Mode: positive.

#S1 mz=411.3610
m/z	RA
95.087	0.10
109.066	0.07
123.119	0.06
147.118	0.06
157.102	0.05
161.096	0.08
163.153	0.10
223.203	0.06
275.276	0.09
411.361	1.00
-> Best ion formula, uncertain: C29H47O+. This scan alone may not settle the call. tR 9.5 min.

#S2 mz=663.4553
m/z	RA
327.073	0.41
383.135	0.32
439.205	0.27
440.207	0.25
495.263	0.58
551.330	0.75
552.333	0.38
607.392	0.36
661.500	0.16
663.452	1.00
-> Composition C42H64O4P+; not identified further. tR 10.0 min.

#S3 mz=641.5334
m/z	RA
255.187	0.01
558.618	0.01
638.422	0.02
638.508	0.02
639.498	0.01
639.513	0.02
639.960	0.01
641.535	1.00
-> Likely inorganic or metal-containing ion. Confidence 0.65. tR 9.9 min.

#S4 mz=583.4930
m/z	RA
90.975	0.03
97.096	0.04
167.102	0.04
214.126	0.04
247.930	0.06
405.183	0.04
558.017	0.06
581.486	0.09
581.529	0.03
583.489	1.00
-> Best ion formula, uncertain: C33H68NaO6+. This ion alone may not settle the call. tR 9.6 min.

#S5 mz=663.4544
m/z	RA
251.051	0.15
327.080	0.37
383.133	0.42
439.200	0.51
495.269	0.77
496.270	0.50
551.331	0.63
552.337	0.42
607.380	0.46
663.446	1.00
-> Composition C42H64O4P+; not identified further. tR 10.0 min.

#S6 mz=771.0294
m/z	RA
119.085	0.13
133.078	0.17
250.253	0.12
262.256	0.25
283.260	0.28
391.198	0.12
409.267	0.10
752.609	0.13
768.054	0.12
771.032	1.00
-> Low-mass fragments fit 119.085 C9H11+. No confident formula. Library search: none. tR 9.5 min.

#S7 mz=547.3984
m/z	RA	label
161.110	0.08
193.013	1.00	C9H5O5+
211.023	0.08	C9H7O6+
305.135	0.84
306.144	0.39	C17H22O5+•
323.152	0.20
435.278	0.10
544.498	0.09
545.387	0.12
545.418	0.09
-> C33H55O6+; most likely C33H54O6 as [M+H]+. No structure assigned. Class: Benzene and substituted derivatives. Confidence 0.86. tR 9.6 min.
Structure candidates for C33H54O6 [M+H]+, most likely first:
Tris(2-ethylhexyl)trimellitate, CCCCC(CC)COC(=O)c1ccc(C(=O)OCC(CC)CCCC)c(C(=O)OCC(CC)CCCC)c1: 30%
trioctyl benzene-1,2,4-tricarboxylate, CCCCCCCCOC(=O)c1ccc(C(=O)OCCCCCCCC)c(C(=O)OCCCCCCCC)c1: 29%
CCCCCC(C)COC(=O)c1ccc(C(=O)OCCC(C)CCCC)c(C(=O)OCCCCC(C)CC)c1: 4%
other: 37%

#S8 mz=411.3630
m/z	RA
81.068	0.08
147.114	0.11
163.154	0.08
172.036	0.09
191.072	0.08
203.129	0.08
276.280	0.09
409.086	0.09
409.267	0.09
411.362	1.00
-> Best ion formula, uncertain: C29H47O+. This scan alone may not settle the call. tR 9.5 min.
